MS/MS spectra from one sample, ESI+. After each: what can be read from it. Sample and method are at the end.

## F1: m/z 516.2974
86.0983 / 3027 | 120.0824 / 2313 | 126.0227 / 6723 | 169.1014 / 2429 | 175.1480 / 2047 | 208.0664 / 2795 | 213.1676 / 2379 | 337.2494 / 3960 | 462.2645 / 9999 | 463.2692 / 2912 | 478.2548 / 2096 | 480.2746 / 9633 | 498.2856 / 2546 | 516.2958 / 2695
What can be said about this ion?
Ion formula C26H46NO7S+; adduct and structure open. Retention time: 235 s.

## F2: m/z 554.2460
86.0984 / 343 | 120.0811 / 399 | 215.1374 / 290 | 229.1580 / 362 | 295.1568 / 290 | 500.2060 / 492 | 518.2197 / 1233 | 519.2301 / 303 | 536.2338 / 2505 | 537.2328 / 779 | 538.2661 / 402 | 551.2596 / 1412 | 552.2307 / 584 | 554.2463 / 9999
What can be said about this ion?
Low-mass fragments fit 120.0811 C8H10N+. Possible markers: 120.0811 (phenylalanine immonium). Formula: undetermined. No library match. Retention time: 237 s.

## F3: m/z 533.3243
86.0987 / 543 | 126.0226 / 1936 (C2H8NO3S+) | 148.0039 / 1120 | 199.1472 / 549 | 337.2505 / 1743 (C19H33N2O3+) | 338.2563 / 800 | 462.2671 / 3276 (C26H40NO4S+ (loss of H9NO3)) | 463.2756 / 1070 (C26H41NO4S+•) | 480.2791 / 9999 (C26H42NO5S+ (loss of 2 H2O + NH3)) | 481.2840 / 1761 | 482.2812 / 838 | 498.2876 / 1349 (C26H44NO6S+ (loss of H2O + NH3)) | 516.2972 / 1254 | 518.2242 / 806
Best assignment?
Tentatively taurohyocholic acid, CC(CCC(=O)NCCS(=O)(=O)O)C1CCC2C3C(O)C(O)C4CC(O)CCC4(C)C3CCC12C or a related isomer (C26H45NO7S, [M+NH4]+). (p = 0.56). Retention time: 239 s.
Possible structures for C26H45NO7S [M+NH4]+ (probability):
taurohyocholic acid, CC(CCC(=O)NCCS(=O)(=O)O)C1CCC2C3C(O)C(O)C4CC(O)CCC4(C)C3CCC12C: 0.15
none of these: 0.85

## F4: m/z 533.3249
126.0233 / 2368 | 148.0060 / 1582 (C4H6NO3S+) | 319.2409 / 848 (C16H35N2O2S+) | 337.2511 / 2402 (C16H37N2O3S+) | 355.2620 / 827 (C24H35O2+) | 462.2671 / 3208 (C26H40NO4S+ (loss of H9NO3)) | 463.2657 / 834 | 480.2773 / 9999 (C26H42NO5S+ (loss of 2 H2O + NH3)) | 481.2814 / 2097 | 498.2887 / 1592 (C26H44NO6S+ (loss of H2O + NH3)) | 499.2528 / 814 | 502.2611 / 775 | 516.2974 / 2029 (C26H46NO7S+ (loss of NH3)) | 518.2239 / 1326
Best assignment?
Tentatively taurohyocholic acid, CC(CCC(=O)NCCS(=O)(=O)O)C1CCC2C3C(O)C(O)C4CC(O)CCC4(C)C3CCC12C or a related isomer (C26H45NO7S, [M+NH4]+). (p = 0.57). Retention time: 241 s.
Possible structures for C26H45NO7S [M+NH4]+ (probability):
taurohyocholic acid, CC(CCC(=O)NCCS(=O)(=O)O)C1CCC2C3C(O)C(O)C4CC(O)CCC4(C)C3CCC12C: 0.15
none of these: 0.85

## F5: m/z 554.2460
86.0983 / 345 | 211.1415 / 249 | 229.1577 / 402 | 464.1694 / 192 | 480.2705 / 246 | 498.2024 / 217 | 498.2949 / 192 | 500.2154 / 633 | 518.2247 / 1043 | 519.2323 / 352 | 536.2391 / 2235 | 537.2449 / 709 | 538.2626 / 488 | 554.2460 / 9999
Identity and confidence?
Neutral losses: 2 H2O to 518.2247, 3 H2O to 500.2154. Tentative formulas, best first: C27H37N3NaO8+, score 0.57. If right, neutral C27H37N3O8, [M+Na]+. Assuming C27H37N3NaO8+: fragment formulas: 536.2391 C27H35N3NaO7+, 464.1694 C24H27NNaO7+, 211.1415 C9H20N2NaO2+. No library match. Retention time: 241 s.

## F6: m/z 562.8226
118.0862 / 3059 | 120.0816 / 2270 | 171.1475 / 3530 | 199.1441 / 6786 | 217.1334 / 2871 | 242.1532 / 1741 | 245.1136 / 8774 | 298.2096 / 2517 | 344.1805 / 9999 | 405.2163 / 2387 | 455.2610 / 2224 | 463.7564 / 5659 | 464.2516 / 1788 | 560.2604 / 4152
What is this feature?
Low-mass fragments fit 120.0816 C8H10N+, 118.0862 C5H12NO2+. Possible markers: 120.0816 (phenylalanine immonium). Formula: undetermined. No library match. Retention time: 249 s.

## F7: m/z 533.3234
126.0230 / 3681 (C2H8NO3S+) | 148.0037 / 2291 | 319.2370 / 1335 (C19H31N2O2+) | 335.2336 / 1413 (C19H31N2O3+) | 337.2532 / 1698 | 411.2494 / 2030 (C21H35N2O6+) | 462.2662 / 5258 (C26H40NO4S+ (loss of H9NO3)) | 463.2734 / 1311 (C23H43O7S+ (loss of C3H6N2)) | 478.2612 / 2724 | 480.2763 / 9999 (C26H42NO5S+ (loss of 2 H2O + NH3)) | 481.2788 / 1335 | 496.2715 / 3166 | 498.2870 / 3444 (C26H44NO6S+ (loss of H2O + NH3)) | 514.2816 / 2409
Best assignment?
Tentatively taurohyocholic acid, CC(CCC(=O)NCCS(=O)(=O)O)C1CCC2C3C(O)C(O)C4CC(O)CCC4(C)C3CCC12C or a related isomer (C26H45NO7S, [M+NH4]+). Class: Steroids and steroid derivatives. (p = 0.53). Retention time: 251 s.
Possible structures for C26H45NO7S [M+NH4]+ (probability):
taurohyocholic acid, CC(CCC(=O)NCCS(=O)(=O)O)C1CCC2C3C(O)C(O)C4CC(O)CCC4(C)C3CCC12C: 0.14
none of these: 0.86

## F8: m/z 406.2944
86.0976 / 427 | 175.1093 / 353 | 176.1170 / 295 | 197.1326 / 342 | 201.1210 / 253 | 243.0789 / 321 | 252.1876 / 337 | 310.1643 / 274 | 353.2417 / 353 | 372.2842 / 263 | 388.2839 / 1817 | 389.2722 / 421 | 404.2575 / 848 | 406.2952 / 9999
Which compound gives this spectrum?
Tentative composition C24H40NO4+. Retention time: 255 s.

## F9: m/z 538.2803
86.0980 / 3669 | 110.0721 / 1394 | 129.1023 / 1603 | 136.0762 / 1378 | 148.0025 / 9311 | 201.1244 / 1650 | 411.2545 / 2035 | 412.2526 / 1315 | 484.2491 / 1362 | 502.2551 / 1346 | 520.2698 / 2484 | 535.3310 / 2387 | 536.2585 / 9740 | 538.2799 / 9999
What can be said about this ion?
C26H45NNaO7S+; most likely C26H45NO7S as [M+Na]+. No structure assigned. Retention time: 256 s.

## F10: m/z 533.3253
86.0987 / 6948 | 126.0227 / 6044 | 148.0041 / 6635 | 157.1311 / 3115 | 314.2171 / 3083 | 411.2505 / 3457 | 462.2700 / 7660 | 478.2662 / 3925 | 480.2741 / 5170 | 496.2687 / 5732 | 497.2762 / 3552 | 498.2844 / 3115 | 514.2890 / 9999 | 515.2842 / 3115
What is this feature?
Tentative composition C26H49N2O7S+. Retention time: 256 s.

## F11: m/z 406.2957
120.0838 / 404 | 123.1156 / 367 | 145.0979 / 298 | 147.1176 / 260 (C11H15+) | 157.1028 / 400 | 185.1306 / 242 | 205.1263 / 358 | 353.2383 / 274 | 370.2703 / 307 | 371.2633 / 242 | 388.2835 / 3569 (C24H38NO3+ (loss of H2O)) | 389.2875 / 544 | 404.2490 / 377 | 406.2950 / 9999 (precursor)
What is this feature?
Tentative composition C24H40NO4+. (p = 0.67). Retention time: 257 s.

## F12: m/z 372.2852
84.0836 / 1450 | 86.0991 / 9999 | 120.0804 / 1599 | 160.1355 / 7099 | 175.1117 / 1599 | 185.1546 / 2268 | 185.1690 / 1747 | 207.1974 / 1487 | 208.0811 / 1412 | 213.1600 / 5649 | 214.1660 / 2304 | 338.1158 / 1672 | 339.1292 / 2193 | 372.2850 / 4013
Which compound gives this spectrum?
Tentative composition C19H38N3O4+. A better scan would help confirm this. Some main peaks are unassigned, so the spectrum may be mixed. Retention time: 257 s.

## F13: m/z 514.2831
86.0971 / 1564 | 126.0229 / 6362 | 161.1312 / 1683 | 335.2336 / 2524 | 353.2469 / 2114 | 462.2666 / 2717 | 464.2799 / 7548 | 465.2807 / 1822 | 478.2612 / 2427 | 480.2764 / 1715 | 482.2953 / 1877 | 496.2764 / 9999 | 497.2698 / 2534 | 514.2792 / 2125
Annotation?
Ion formula C26H44NO7S+; adduct and structure open. Retention time: 260 s.

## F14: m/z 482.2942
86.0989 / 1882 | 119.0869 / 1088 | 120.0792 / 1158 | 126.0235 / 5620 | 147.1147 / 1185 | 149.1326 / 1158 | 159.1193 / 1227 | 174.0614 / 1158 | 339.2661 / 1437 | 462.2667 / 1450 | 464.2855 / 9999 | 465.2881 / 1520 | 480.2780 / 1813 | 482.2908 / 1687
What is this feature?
Tentative composition C26H44NO5S+. This ion alone may not settle the call. Retention time: 260 s.

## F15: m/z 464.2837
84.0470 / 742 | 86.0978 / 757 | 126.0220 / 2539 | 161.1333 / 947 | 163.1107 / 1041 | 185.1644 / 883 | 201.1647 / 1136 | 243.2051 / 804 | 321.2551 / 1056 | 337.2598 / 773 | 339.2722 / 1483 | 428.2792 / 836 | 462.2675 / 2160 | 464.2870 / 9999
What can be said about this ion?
Low-mass fragments fit 161.1333 C12H17+. Formula: undetermined. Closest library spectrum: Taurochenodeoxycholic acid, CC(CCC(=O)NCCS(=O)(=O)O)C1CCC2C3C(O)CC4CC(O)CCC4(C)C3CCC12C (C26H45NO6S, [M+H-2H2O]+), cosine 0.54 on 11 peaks; too weak to name it. Retention time: 261 s.

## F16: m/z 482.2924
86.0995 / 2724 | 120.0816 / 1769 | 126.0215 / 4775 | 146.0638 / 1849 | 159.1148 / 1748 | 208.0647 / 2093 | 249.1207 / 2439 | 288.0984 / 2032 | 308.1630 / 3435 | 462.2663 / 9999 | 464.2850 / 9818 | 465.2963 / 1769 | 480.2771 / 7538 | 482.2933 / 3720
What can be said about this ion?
Tentative formulas, best first: C26H44NO5S+, score 0.87. Assuming C26H44NO5S+: main product ions: 464.2850 C26H42NO4S+, 208.0647 C7H14NO4S+, 146.0638 C6H12NOS+, 126.0215 C2H8NO3S+, 120.0816 C8H10N+. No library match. Retention time: 262 s.

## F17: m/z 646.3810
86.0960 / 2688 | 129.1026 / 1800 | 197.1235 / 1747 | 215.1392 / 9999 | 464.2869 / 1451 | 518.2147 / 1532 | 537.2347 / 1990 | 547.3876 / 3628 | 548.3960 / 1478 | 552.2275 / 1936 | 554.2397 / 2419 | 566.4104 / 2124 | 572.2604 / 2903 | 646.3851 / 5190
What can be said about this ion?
Low-mass fragments fit 129.1026 C6H13N2O+, 86.0960 C5H12N+. Possible markers: 86.0960 (leucine or isoleucine immonium). Formula: undetermined. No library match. Retention time: 262 s.

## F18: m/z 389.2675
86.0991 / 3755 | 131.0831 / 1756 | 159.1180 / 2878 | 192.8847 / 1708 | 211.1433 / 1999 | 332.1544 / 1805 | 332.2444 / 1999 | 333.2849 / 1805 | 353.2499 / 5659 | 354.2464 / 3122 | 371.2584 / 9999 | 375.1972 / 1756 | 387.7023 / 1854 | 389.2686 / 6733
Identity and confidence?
Tentative composition C24H37O4+. Some main peaks are unassigned, so the spectrum may be mixed. Retention time: 264 s.

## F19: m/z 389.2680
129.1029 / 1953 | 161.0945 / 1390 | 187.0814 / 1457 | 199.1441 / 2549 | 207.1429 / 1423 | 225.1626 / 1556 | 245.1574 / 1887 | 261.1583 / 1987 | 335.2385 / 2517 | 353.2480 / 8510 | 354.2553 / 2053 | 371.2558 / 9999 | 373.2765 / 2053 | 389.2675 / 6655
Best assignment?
Neutral losses: 2 H2O to 353.2480. Low-mass fragments fit 129.1029 C6H13N2O+. Formula: undetermined. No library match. Retention time: 266 s.

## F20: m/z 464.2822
126.0225 / 1695 (C2H8NO3S+) | 135.1173 / 657 (C10H15+) | 147.1171 / 861 (C11H15+) | 149.1336 / 604 (C11H17+) | 185.1312 / 559 | 199.1475 / 643 (C15H19+) | 201.1643 / 1167 (C15H21+) | 208.0633 / 511 (C7H14NO4S+) | 215.1796 / 666 (C16H23+) | 337.2524 / 604 (C24H33O+) | 339.2675 / 1335 (C24H35O+) | 430.2967 / 555 (C26H40NO4+ (loss of H2S)) | 462.2670 / 2556 | 464.2819 / 9999 (precursor)
What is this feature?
Ion formula C26H42NO4S+; adduct and structure open. (p = 0.98). Retention time: 269 s.

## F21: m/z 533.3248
126.0233 / 948 | 213.1619 / 1133 | 227.1407 / 908 | 319.2420 / 1035 | 337.2514 / 4267 (C16H37N2O3S+) | 462.2668 / 9999 (C26H40NO4S+ (loss of H9NO3)) | 463.2691 / 2734 | 464.2680 / 948 (C22H42NO7S+ (loss of C4H7N)) | 480.2773 / 4162 (C26H42NO5S+ (loss of 2 H2O + NH3)) | 481.2794 / 1197 | 498.2862 / 4343 | 516.2988 / 5297 (C26H46NO7S+ (loss of NH3)) | 517.3011 / 897 | 533.3223 / 989 (precursor)
Which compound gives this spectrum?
Likely Taurocholic acid, CC(CCC(=O)NCCS(=O)(=O)O)C1CCC2C3C(O)CC4CC(O)CCC4(C)C3CC(O)C12C or a close isomer (C26H45NO7S, [M+NH4]+). Class: Steroids and steroid derivatives. (p = 0.83). Retention time: 272 s.
Possible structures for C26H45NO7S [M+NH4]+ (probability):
Taurocholic acid, CC(CCC(=O)NCCS(=O)(=O)O)C1CCC2C3C(O)CC4CC(O)CCC4(C)C3CC(O)C12C: 0.43
CC(CCC(=O)NCCS(=O)(=O)O)C1CCC2C3(O)CCC4CC(O)CCC4(C)C3CC(O)C12C: 0.09
CC(CCC(=O)NCCS(=O)(=O)O)C1CCC2C3C(O)CC4CC(O)CCC4(C)C3(O)CCC12C: 0.05
CC1CC(O)CC2CC(O)C3C(CC(O)C4(C)C(C(C)CCC(=O)NCCS(=O)(=O)O)CCC34)C12: 0.05
CC(CCC(=O)NCCS(=O)(=O)O)C1C(O)CC2C3C(O)CC4CC(O)CCC4(C)C3CCC21C: 0.04
none of these: 0.34

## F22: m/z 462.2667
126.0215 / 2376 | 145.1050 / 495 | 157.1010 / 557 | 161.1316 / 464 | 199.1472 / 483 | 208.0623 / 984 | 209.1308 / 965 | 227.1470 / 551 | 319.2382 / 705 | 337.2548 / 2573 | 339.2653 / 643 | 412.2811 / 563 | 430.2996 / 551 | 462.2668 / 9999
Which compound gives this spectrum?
Ion formula C26H40NO4S+; adduct and structure open. Retention time: 274 s.

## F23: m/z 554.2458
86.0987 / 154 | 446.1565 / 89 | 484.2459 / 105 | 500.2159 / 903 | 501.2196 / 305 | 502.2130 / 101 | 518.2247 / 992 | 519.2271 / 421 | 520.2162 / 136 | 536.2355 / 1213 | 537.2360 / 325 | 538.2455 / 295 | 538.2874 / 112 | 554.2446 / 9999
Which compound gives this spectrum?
Neutral losses: H2O to 536.2355, 2 H2O to 518.2247, 3 H2O to 500.2159. Formula: undetermined. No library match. Retention time: 276 s.

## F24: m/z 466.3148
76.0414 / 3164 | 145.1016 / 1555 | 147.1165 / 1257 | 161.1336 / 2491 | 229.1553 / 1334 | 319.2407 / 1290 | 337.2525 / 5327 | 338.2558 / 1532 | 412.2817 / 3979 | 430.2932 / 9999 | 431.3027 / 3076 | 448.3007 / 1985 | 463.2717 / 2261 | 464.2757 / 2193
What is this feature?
Ion formula C26H44NO6+; adduct and structure open. A better scan would help confirm this. Retention time: 278 s.

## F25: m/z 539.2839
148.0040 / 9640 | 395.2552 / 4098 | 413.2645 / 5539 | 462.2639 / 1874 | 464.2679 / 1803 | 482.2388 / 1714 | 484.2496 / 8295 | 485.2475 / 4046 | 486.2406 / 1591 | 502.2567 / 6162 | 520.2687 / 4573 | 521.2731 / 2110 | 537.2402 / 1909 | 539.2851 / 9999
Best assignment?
Tentatively Taurocholic acid, CC(CCC(=O)NCCS(=O)(=O)O)C1CCC2C3C(O)CC4CC(O)CCC4(C)C3CC(O)C12C or a related isomer (C26H45NO7S, [M+Na]+). Class: Steroids and steroid derivatives. What was isolated is the M+1 isotope of that ion. (p = 0.51). Retention time: 278 s.

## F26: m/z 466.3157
76.0401 / 1083 (C2H6NO2+) | 175.1123 / 1006 (C12H15O+) | 223.1490 / 834 (C17H19+) | 319.2431 / 954 (C24H31+) | 325.2466 / 1083 | 337.2519 / 1918 (C24H33O+) | 338.2549 / 1238 (C16H36NO6+) | 412.2846 / 2209 (C26H38NO3+ (loss of 3 H2O)) | 428.2830 / 1109 | 430.2953 / 9999 (C26H40NO4+ (loss of 2 H2O)) | 431.3014 / 2073 | 446.2850 / 3027 | 448.3048 / 2175 (C26H42NO5+ (loss of H2O)) | 464.2811 / 4755
Which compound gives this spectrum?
Tentatively glycohyocholic acid, CC(CCC(=O)NCC(=O)O)C1CCC2C3C(O)C(O)C4CC(O)CCC4(C)C3CCC12C or a related isomer (C26H43NO6, [M+H]+). (p = 0.53). Retention time: 280 s.

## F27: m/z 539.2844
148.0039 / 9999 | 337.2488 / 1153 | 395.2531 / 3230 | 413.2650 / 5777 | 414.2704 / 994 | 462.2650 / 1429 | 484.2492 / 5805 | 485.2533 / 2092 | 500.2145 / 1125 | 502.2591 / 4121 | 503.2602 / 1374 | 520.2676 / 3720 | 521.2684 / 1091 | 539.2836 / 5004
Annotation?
Tentatively Taurocholic acid, CC(CCC(=O)NCCS(=O)(=O)O)C1CCC2C3C(O)CC4CC(O)CCC4(C)C3CC(O)C12C or a related isomer (C26H45NO7S, [M+Na]+). What was isolated is the M+1 isotope of that ion. (p = 0.53). Retention time: 281 s.

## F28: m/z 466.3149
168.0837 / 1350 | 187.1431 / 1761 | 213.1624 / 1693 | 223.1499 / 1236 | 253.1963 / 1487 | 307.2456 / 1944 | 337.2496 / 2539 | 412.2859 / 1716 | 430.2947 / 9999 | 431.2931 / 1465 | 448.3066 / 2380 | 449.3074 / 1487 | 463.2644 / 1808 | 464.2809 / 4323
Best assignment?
Ion formula C26H44NO6+; adduct and structure open. Retention time: 283 s.

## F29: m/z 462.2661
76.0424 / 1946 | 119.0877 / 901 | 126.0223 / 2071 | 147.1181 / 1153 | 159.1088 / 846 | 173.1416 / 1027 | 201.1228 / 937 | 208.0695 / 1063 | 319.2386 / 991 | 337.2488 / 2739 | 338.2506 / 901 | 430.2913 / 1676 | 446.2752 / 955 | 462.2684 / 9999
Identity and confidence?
Ion formula C26H40NO4S+; adduct and structure open. A better scan would help confirm this. Retention time: 285 s.

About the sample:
Organism: Mus musculus
Mass spectrometer: maXis
Preparation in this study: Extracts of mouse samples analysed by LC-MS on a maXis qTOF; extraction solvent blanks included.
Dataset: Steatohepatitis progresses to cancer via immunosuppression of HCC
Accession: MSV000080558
